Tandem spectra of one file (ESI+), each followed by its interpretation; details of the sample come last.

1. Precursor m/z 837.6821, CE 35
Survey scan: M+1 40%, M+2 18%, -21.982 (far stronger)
(93.075 1.6),
(93.077 2.1),
(146.982 11.5) [C2H5NaO4P+],
(238.172 1.8),
(264.268 2.2),
(302.091 1.6),
(392.389 2.6),
(394.300 1.7),
(447.213 1.8),
(484.695 1.6),
(599.834 2.0),
(614.624 2.0),
(654.553 3.2),
(654.616 64.9),
(778.608 78.0) [C44H86NNaO6P+ (loss of C3H9N)],
(780.093 1.9),
(835.574 1.8),
(837.681 100.0) [C47H95N2NaO6P+ (precursor)]
Annotation?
Likely the lipid SM 42:1;O2 (C47H95N2O6P, [M+Na]+). (p = 0.84). Eluted at 9.7 min.

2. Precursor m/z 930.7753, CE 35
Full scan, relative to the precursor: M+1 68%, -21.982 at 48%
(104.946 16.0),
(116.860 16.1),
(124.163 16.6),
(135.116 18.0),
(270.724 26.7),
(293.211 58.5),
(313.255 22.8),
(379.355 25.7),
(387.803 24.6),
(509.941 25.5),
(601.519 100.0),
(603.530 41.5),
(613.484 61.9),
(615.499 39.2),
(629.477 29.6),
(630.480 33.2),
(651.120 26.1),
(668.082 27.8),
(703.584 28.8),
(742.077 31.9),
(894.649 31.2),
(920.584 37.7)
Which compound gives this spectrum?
Tentative composition C57H104NO8+. A better scan would help confirm this. Eluted at 9.7 min.

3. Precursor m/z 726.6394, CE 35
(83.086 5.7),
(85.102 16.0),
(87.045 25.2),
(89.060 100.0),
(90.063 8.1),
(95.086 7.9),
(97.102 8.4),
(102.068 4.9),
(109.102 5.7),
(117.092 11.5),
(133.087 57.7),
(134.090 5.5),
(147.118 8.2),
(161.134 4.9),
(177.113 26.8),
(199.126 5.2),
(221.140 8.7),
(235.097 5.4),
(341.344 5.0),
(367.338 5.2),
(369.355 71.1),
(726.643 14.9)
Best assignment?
Low-mass fragments fit 109.102 C8H13+, 97.102 C7H13+, 95.086 C7H11+, 89.060 C4H9O2+, 87.045 C4H7O2+, 85.102 C6H13+, 83.086 C6H11+. Often a marker: 89.060 (polyethylene glycol unit); isomers are possible. The spectrum may be mixed. Eluted at 9.7 min.

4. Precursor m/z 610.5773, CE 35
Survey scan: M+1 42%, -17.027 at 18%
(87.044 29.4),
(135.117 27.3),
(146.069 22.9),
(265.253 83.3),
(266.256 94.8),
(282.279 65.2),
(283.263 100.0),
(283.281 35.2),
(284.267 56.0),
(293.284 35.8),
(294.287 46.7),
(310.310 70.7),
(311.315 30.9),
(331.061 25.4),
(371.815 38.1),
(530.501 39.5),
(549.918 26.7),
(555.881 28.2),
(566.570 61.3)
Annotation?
Tentative composition C38H76NO4+. Eluted at 9.7 min.

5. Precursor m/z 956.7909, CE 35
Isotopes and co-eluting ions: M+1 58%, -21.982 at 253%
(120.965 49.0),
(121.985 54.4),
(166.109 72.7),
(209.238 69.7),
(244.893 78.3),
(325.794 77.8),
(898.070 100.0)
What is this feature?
Tentative composition C59H106NO8+. A better scan would help confirm this. Some main peaks are unassigned, so the spectrum may be mixed. Eluted at 9.7 min.

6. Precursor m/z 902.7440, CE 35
(95.085 9.9) [C7H11+],
(133.086 21.2),
(162.000 7.4),
(197.803 10.1),
(229.102 10.2) [C18H13+],
(253.745 11.5),
(293.211 100.0) [C18H29O3+],
(347.139 10.1),
(378.206 11.5) [C24H28NO3+],
(401.922 11.3),
(402.851 9.2),
(507.177 10.3),
(558.901 10.0),
(575.504 62.7) [C37H67O4+],
(603.461 40.5) [C37H63O6+],
(605.477 20.8) [C37H65O6+],
(629.478 64.7) [C39H65O6+],
(631.495 26.3) [C39H67O6+]
Best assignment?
Tentative composition C55H100NO8+. The spectrum may be mixed. Eluted at 9.7 min.

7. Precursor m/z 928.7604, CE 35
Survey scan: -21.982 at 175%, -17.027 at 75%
(95.085 13.1) [C7H11+],
(108.862 6.9),
(121.998 8.9),
(191.868 11.5),
(192.784 11.1),
(212.271 10.4),
(218.897 10.8),
(293.211 92.7) [C18H29O3+],
(601.520 51.1) [C39H69O4+],
(629.478 100.0) [C39H65O6+],
(631.494 62.4) [C39H67O6+],
(746.336 12.6),
(838.250 13.7)
What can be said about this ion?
Tentative composition C57H102NO8+. Eluted at 9.7 min.

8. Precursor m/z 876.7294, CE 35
(131.070 19.8) [C6H11O3+],
(133.086 100.0),
(219.123 25.0) [C10H19O5+],
(274.925 24.9),
(293.211 50.4) [C18H29O3+],
(603.463 54.8) [C37H63O6+],
(826.980 29.1),
(859.632 51.3)
Which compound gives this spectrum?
Tentative composition C53H98NO8+. The spectrum may be mixed. Eluted at 9.7 min.

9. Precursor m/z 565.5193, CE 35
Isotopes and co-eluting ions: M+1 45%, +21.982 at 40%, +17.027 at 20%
(81.070 10.9) [C6H9+],
(83.085 15.2) [C6H11+],
(85.101 9.3) [C6H13+],
(89.060 9.2),
(95.085 18.8) [C7H11+],
(97.101 14.4) [C7H13+],
(107.085 8.4) [C8H11+],
(121.101 20.2) [C9H13+],
(133.086 8.8),
(135.117 15.7) [C10H15+],
(149.132 8.2) [C11H17+],
(177.164 15.0) [C13H21+],
(181.158 9.1) [C12H21O+],
(247.242 27.1) [C18H31+],
(265.253 100.0) [C18H33O+],
(281.296 12.4),
(282.279 31.8),
(283.263 29.0) [C18H35O2+],
(299.306 12.9),
(309.326 15.1),
(310.310 38.3),
(529.498 17.2) [C36H65O2+ (loss of 2 H2O)]
Best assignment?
Tentative composition C36H69O4+. Class: Fatty Acyls. (p = 0.79). Eluted at 9.7 min.

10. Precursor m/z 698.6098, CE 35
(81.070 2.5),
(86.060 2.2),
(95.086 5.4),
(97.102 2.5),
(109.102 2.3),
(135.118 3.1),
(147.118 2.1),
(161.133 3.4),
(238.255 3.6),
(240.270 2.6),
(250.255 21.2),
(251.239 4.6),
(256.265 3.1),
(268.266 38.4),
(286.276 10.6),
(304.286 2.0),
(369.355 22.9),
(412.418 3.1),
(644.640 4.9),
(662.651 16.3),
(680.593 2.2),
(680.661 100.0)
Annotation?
Tentative composition C45H80NO4+. A better scan would help confirm this. Some main peaks are unassigned, so the spectrum may be mixed. The spectrum may be mixed. Eluted at 9.7 min.

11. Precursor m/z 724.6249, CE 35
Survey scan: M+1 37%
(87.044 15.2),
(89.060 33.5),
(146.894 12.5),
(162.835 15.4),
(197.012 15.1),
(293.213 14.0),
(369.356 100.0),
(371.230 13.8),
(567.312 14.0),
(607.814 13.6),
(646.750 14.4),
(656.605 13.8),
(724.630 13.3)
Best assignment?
Low-mass fragments fit 89.060 C4H9O2+, 87.044 C4H7O2+. Often a marker: 89.060 (polyethylene glycol unit); isomers are possible. Eluted at 9.7 min.

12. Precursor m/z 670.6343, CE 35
(85.101 14.9) [C6H13+],
(89.060 26.9),
(95.085 9.3) [C7H11+],
(95.889 11.6),
(133.086 14.2),
(142.098 9.4),
(177.113 12.8),
(191.845 10.7),
(264.269 16.9) [C18H34N+],
(282.279 31.9) [C18H36NO+],
(366.006 10.1),
(414.691 12.1),
(495.201 11.6),
(531.808 13.2),
(540.080 13.5),
(588.551 28.1),
(618.234 10.6),
(627.589 23.5),
(634.612 18.3) [C41H80NO3+ (loss of 2 H2O)],
(644.087 13.5),
(652.624 100.0) [C41H82NO4+ (loss of H2O)],
(668.100 9.7)
Annotation?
Likely the lipid Cer 41:0;O4 (C41H83NO5, [M+H]+). (p = 0.71) The spectrum may be mixed. Eluted at 9.7 min.

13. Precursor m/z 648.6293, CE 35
(82.065 6.7) [C5H8N+],
(96.081 2.4),
(147.117 4.5) [C11H15+],
(235.052 3.5),
(262.253 2.2),
(264.269 100.0) [C18H34N+],
(282.279 7.5) [C18H36NO+],
(291.114 3.3),
(292.118 2.2),
(347.178 2.8),
(348.181 2.7),
(441.292 2.9),
(442.296 4.7),
(630.619 20.4) [C42H80NO2+ (loss of H2O)],
(648.628 5.4) [C42H82NO3+ (precursor)]
Annotation?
Tentatively the lipid Cer 42:2;O2 (C42H81NO3, [M+H]+). (p = 0.51) The spectrum may be mixed. Eluted at 9.7 min.

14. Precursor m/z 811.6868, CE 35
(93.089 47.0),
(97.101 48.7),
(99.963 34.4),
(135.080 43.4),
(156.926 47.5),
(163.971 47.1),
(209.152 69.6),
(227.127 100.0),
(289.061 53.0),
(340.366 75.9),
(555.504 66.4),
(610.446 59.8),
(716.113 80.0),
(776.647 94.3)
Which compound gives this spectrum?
Tentative composition C48H92NO8+. The selected precursor is its M+1 isotope peak. Eluted at 9.7 min.

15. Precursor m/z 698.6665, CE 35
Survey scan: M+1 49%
(81.070 5.1) [C6H9+],
(95.086 4.4) [C7H11+],
(109.101 4.0),
(121.101 3.0),
(135.117 4.5) [C10H15+],
(147.117 5.9) [C11H15+],
(161.133 3.8),
(238.253 4.0) [C16H32N+],
(250.253 16.5) [C17H32N+],
(251.238 6.1) [C17H31O+],
(256.264 3.8),
(268.264 40.4) [C17H34NO+],
(286.275 10.3) [C17H36NO2+],
(367.338 3.1),
(369.353 28.9),
(370.357 3.7),
(371.360 2.7),
(412.415 3.9),
(644.632 4.6) [C43H82NO2+ (loss of 3 H2O)],
(662.645 16.0) [C43H84NO3+ (loss of 2 H2O)],
(680.656 100.0) [C43H86NO4+ (loss of H2O)],
(698.666 34.0) [C43H88NO5+ (precursor)]
What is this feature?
C43H88NO5+; most likely C43H87NO5 as [M+H]+. No structure assigned. (p = 0.86). Eluted at 9.7 min.

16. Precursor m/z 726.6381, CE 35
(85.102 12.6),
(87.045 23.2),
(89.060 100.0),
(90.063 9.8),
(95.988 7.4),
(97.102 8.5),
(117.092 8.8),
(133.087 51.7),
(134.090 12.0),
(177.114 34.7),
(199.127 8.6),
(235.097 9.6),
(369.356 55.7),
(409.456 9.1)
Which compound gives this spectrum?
Low-mass fragments fit 97.102 C7H13+, 89.060 C4H9O2+, 87.045 C4H7O2+, 85.102 C6H13+. Often a marker: 89.060 (polyethylene glycol unit); isomers are possible. The spectrum may be mixed. Eluted at 9.7 min.

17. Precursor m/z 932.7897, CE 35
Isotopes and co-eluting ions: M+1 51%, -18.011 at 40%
(109.101 12.1) [C8H13+],
(135.117 20.8) [C10H15+],
(212.829 16.2),
(222.284 16.3),
(277.216 20.0) [C18H29O2+],
(430.113 17.1),
(442.974 16.6),
(586.404 16.4),
(603.534 58.6) [C39H71O4+],
(609.042 17.0),
(615.498 100.0) [C39H67O5+],
(630.778 18.5),
(633.510 17.7) [C39H69O6+],
(644.791 16.0),
(674.304 17.3),
(736.916 16.0),
(773.628 48.3) [C48H85O7+],
(828.711 19.0),
(891.489 18.2),
(897.760 21.0)
Which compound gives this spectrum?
Tentative composition C57H106NO8+. Eluted at 9.7 min.

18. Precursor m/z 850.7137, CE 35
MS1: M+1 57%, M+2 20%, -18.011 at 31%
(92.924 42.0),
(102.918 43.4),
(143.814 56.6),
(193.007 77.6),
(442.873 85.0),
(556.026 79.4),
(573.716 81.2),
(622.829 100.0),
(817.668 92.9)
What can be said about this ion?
Tentative composition C51H96NO8+. A better scan would help confirm this. Some main peaks are unassigned, so the spectrum may be mixed. Eluted at 9.8 min.

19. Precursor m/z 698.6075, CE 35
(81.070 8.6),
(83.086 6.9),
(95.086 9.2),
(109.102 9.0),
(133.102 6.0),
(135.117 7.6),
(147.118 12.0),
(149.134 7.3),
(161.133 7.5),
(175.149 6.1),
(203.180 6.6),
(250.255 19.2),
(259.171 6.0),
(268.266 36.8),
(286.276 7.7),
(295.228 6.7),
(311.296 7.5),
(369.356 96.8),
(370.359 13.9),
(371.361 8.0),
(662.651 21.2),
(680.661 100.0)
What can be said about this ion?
Tentative composition C45H80NO4+. A better scan would help confirm this. Some main peaks are unassigned, so the spectrum may be mixed. The spectrum may be mixed. Eluted at 9.8 min.

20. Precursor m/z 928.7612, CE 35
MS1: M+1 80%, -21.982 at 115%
(95.086 14.3) [C7H11+],
(119.086 9.3) [C9H11+],
(137.096 13.6) [C9H13O+],
(150.888 11.3),
(227.201 13.6) [C14H27O2+],
(266.876 14.8),
(293.211 68.7) [C18H29O3+],
(334.970 17.2),
(345.882 15.3),
(391.728 15.7),
(411.038 16.7),
(552.747 16.5),
(581.889 18.6),
(601.519 38.8) [C39H69O4+],
(629.479 100.0) [C39H65O6+],
(631.495 49.3) [C39H67O6+]
Annotation?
Tentative composition C57H102NO8+. Eluted at 9.8 min.

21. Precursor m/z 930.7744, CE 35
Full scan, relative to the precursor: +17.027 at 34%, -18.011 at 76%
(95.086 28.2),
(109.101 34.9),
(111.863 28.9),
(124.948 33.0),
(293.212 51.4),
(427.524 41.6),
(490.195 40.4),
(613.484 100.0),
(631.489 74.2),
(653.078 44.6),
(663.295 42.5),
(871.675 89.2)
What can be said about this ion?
Tentative composition C57H104NO8+. A better scan would help confirm this. Eluted at 9.8 min.

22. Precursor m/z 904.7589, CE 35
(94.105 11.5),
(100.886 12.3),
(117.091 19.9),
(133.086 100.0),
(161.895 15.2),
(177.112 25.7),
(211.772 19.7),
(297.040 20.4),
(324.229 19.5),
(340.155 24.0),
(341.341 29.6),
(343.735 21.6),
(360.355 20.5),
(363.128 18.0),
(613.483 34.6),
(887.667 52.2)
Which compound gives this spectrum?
Tentative composition C55H102NO8+. A better scan would help confirm this. Eluted at 9.8 min.

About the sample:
Source: Homo sapiens
Acquired on: Obitrap ID-X Tribrid
Run details: method: reversed-phase C18, positive ESI, lipidomics; decomposition stage: Skeletonised; material: tibial bone; time: 834 days post-mortem; clinical group: deceased body donor
Project: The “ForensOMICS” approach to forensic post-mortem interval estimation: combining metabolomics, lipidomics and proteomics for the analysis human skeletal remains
